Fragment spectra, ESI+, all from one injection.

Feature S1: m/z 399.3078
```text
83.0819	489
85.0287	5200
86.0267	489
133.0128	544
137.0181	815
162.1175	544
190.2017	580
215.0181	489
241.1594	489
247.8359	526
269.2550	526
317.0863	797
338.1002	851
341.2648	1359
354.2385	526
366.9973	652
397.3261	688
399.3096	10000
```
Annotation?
Tentative composition C21H44NaO5+. This ion alone may not settle the call. Retention time: 6.5 min.

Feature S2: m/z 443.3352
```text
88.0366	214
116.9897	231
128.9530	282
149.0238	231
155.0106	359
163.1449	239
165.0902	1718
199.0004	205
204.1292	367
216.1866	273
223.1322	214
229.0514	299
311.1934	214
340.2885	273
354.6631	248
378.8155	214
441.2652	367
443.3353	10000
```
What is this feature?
Tentative composition C23H48NaO6+. This ion alone may not settle the call. Retention time: 6.5 min.

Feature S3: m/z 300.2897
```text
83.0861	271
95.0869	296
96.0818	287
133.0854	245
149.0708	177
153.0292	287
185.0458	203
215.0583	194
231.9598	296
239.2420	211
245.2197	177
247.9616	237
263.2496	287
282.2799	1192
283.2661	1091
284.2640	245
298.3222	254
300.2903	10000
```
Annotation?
C18H38NO2+; most likely C18H37NO2 as [M+H]+. No structure assigned. Retention time: 6.6 min.

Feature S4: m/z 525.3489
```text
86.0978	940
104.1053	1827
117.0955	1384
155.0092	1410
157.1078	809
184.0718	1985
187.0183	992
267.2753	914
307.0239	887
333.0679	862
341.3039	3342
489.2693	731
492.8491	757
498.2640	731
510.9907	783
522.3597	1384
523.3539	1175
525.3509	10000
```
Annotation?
No formula scored well. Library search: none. Retention time: 6.6 min.

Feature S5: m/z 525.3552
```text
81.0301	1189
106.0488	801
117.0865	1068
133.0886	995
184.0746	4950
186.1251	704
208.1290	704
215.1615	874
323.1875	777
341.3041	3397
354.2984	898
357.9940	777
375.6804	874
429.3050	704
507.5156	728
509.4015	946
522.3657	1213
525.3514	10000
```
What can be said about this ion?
Fragments with one fitting formula: 106.0488 C3H8NO3+. No formula scored well. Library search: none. Retention time: 6.6 min.

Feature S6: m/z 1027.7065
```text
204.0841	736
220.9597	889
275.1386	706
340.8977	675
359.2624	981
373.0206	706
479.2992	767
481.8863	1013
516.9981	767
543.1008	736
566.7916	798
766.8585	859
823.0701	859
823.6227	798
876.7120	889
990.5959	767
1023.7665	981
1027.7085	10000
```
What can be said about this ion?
Tentative composition C51H104NaO18+. This ion alone may not settle the call. Retention time: 6.7 min.

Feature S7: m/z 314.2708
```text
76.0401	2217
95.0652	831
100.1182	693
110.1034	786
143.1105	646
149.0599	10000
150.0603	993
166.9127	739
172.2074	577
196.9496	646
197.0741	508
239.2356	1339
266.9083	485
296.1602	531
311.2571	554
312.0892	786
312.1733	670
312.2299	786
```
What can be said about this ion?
Tentative composition C18H36NO3+. Retention time: 6.7 min.

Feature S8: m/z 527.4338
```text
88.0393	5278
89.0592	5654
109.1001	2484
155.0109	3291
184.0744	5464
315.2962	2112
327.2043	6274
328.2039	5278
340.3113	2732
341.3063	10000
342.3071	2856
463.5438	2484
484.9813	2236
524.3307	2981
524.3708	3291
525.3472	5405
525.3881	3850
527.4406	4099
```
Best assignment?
Fragments with one fitting formula: 89.0592 C4H9O2+, 88.0393 C3H6NO2+. No formula scored well. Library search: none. Retention time: 6.7 min.

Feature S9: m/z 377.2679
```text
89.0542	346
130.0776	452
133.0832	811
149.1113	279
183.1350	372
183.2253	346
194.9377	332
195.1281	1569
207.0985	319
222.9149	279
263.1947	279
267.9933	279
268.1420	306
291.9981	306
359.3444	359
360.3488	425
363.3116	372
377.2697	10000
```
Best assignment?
Tentative composition C23H37O4+. A better scan would help confirm this. Retention time: 6.7 min.

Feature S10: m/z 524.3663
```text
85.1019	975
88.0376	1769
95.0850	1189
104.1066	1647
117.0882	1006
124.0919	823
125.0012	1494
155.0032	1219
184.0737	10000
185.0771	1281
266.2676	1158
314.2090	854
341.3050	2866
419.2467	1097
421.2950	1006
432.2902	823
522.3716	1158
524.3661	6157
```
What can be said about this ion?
Fragments with one fitting formula: 104.1066 C5H14NO+, 85.1019 C6H13+. No formula scored well. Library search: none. Retention time: 6.8 min.

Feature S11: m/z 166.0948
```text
84.9600	492
85.0397	820 C3H5N2O+ (loss of C5H7N)
102.9680	515
121.0743	421
124.0550	445
124.0875	5552 C6H10N3+ (loss of C2H2O)
125.0831	1077
125.9873	515
148.0801	632
166.0980	10000 precursor
```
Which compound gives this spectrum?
C8H12N3O+; most likely C8H11N3O as [M+H]+. No structure assigned. (p = 0.82). Retention time: 6.8 min.

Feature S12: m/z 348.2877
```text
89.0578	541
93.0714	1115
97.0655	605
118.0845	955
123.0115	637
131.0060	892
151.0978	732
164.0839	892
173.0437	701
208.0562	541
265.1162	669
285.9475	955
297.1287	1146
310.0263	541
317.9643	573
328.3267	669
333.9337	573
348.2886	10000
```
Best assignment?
Tentative composition C22H38NO2+. A better scan would help confirm this. Retention time: 6.8 min.

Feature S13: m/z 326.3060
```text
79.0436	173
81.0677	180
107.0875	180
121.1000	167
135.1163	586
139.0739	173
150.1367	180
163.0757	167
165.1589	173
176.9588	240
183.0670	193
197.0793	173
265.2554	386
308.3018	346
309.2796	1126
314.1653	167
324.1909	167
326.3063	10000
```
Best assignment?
C20H40NO2+; most likely C20H39NO2 as [M+H]+. No structure assigned. Retention time: 6.8 min.

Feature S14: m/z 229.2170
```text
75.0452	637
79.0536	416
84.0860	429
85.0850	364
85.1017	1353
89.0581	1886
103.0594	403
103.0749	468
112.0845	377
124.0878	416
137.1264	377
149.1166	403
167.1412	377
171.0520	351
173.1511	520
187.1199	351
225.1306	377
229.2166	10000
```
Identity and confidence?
Composition C14H29O2+; not identified further. Retention time: 6.8 min.

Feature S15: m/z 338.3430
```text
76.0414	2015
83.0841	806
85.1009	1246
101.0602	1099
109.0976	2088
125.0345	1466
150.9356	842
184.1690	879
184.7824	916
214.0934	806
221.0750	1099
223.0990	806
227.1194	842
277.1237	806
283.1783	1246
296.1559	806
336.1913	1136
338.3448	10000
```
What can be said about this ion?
Tentative composition C22H44NO+. A better scan would help confirm this. Retention time: 7.0 min.

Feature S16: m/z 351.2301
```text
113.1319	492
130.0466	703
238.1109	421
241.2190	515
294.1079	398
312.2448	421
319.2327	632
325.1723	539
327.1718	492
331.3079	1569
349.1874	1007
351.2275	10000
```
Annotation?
Composition C22H32NaO2+; not identified further. This ion alone may not settle the call. Retention time: 7.0 min.

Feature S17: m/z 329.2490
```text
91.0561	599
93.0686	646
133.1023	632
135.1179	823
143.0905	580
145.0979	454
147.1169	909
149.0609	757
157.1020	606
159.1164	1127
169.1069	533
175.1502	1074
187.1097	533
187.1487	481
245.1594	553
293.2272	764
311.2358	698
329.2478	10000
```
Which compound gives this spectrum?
Composition C22H33O2+; not identified further. Retention time: 7.0 min.

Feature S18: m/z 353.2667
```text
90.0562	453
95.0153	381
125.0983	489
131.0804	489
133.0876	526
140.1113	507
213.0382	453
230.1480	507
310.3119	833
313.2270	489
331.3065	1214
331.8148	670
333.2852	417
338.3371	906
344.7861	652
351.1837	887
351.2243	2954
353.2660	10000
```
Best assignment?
Tentative composition C21H37O4+. A better scan would help confirm this. Retention time: 7.0 min.

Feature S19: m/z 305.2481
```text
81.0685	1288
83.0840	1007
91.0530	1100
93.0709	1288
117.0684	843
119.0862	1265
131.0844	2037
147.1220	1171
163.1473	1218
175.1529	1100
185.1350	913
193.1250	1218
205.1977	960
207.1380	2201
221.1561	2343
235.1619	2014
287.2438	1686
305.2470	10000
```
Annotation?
Composition C20H33O2+; not identified further. Retention time: 7.1 min.

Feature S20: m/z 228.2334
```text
88.0747	838 C4H10NO+ (loss of C10H20)
153.9557	549
228.2324	10000 precursor
```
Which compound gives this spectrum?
Tentative composition C14H30NO+. A better scan would help confirm this. (p = 0.73). Retention time: 7.1 min.

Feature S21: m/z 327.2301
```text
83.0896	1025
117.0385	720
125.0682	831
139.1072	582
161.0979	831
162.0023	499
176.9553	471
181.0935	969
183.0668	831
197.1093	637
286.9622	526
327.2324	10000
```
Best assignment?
Tentative composition C20H32NaO2+. A better scan would help confirm this. Retention time: 7.1 min.

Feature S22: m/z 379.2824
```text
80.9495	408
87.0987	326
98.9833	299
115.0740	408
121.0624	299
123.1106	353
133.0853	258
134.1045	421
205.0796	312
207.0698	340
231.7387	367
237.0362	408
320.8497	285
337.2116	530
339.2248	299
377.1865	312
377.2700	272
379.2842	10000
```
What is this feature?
Tentative composition C23H39O4+. A better scan would help confirm this. Retention time: 7.2 min.

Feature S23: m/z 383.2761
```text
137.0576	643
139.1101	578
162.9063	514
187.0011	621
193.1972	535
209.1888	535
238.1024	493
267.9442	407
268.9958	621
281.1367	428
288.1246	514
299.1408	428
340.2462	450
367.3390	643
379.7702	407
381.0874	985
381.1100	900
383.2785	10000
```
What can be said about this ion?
Tentative composition C22H39O5+. A better scan would help confirm this. Retention time: 7.2 min.

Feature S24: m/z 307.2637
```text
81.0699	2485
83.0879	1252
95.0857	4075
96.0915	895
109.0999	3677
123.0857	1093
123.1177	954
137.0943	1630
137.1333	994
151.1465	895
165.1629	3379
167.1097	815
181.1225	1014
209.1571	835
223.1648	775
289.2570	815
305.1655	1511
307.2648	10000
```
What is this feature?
Composition C20H35O2+; not identified further. Retention time: 7.4 min.

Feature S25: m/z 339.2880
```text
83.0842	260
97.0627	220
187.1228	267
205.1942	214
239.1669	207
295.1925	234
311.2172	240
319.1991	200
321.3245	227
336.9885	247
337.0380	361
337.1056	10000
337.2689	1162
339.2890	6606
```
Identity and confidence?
Tentative composition C21H39O3+. A better scan would help confirm this. Some main peaks are unassigned, so the spectrum may be mixed. Retention time: 7.4 min.

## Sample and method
Source: Homo sapiens
Mass spectrometer: impact
Study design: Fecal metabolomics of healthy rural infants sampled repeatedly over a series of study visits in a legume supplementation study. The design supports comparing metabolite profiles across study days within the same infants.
This injection: material: feces; method: C18 reverse phase, ESI positive, Maxis Impact HD; clinical group: healthy; time: day 6; extract: ethanol-water (9:1)
Study: Malawi Legume Study
